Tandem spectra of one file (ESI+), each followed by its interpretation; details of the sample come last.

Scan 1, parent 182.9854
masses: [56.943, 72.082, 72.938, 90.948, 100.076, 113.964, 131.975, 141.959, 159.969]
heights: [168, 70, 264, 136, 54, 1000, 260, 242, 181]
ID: Likely inorganic or metal-containing ion. Confidence 0.80. Retention 0.5 min.

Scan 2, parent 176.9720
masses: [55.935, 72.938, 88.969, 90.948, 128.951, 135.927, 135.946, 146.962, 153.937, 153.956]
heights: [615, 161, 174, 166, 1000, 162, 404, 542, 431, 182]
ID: Likely inorganic or metal-containing ion. Confidence 0.80. Retention 0.5 min.

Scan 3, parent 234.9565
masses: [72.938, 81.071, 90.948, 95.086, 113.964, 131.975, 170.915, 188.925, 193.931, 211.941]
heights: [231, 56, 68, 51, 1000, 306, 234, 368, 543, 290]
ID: Likely inorganic or metal-containing ion. Confidence 0.80. Retention 0.5 min.

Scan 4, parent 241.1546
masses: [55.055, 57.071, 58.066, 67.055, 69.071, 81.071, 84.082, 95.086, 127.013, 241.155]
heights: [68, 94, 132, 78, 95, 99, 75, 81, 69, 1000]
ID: Best ion formula, uncertain: C12H21N2O3+. Confidence 0.71. Retention 0.5 min.
Fragment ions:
- 241.155: precursor
- 95.086: C7H11+ (loss of C5H10N2O3)
- 84.082: C5H10N+ (loss of C7H11NO3)
- 81.071: C6H9+ (loss of C6H12N2O3)
- 69.071: C5H9+ (loss of C7H12N2O3)
- 67.055: C5H7+ (loss of C7H14N2O3)
- 58.066: C3H8N+ (loss of C9H13NO3)
- 57.071: C4H9+ (loss of C8H12N2O3)
- 55.055: C4H7+ (loss of C8H14N2O3)

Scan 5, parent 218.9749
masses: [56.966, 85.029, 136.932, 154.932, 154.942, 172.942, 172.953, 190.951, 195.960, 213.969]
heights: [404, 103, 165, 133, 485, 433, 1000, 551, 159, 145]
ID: Likely inorganic or metal-containing ion. Confidence 0.80. Retention 0.6 min.

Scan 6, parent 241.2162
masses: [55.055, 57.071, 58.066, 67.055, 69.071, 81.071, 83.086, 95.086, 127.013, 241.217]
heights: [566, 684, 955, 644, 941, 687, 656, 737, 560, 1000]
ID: Small ions: 95.086 C7H11+, 83.086 C6H11+, 81.071 C6H9+, 69.071 C5H9+, 67.055 C5H7+, 57.071 C4H9+, 55.055 C4H7+. Retention 0.6 min.

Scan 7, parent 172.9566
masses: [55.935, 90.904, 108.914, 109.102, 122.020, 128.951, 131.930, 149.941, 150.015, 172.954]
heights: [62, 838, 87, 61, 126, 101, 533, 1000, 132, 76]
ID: Likely inorganic or metal-containing ion. Confidence 0.80. Retention 0.6 min.

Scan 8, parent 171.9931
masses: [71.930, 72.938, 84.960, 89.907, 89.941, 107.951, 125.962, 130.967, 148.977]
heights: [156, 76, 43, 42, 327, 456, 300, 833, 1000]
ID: Likely inorganic or metal-containing ion. Confidence 0.80. Retention 0.6 min.

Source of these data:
MS platform: Q Exactive Plus
Preparation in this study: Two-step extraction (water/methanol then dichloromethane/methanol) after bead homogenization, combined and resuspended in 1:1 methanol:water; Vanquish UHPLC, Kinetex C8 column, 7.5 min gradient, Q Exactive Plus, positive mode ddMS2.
This injection: run type: pooled QC; method: C8 reverse phase, positive polarity, ddMS2, Q Exactive Plus
Title: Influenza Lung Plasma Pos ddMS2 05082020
